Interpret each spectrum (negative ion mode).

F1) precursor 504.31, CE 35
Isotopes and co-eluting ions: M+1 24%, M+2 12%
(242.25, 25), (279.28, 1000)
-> Best ion formula, uncertain: C25H47NO7P-. Another ion of the same compound would help confirm this. Eluted at 4995 s.

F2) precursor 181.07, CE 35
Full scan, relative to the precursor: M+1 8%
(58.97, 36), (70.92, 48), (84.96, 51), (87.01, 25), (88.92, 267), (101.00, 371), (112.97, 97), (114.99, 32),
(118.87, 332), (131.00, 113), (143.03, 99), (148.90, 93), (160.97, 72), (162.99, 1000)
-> Ion formula C6H13O6-; adduct and structure open. This scan alone may not settle the call. Eluted at 5010 s.

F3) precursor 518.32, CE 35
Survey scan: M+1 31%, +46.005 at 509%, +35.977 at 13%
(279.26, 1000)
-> Best ion formula, uncertain: C26H49NO7P-. Another ion of the same compound would help confirm this. Eluted at 5015 s.

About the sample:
Listed for the study as a whole: Petroselinum crispum, blank sample
Mass spectrometer: LTQ-FT (Thermo Fisher Scientific)
This injection: organism: Petroselinum crispum; tissue: root; cultivar: Paramount; treatment: cultivation shelf grown
Dataset: LC-MS analysis of parsley
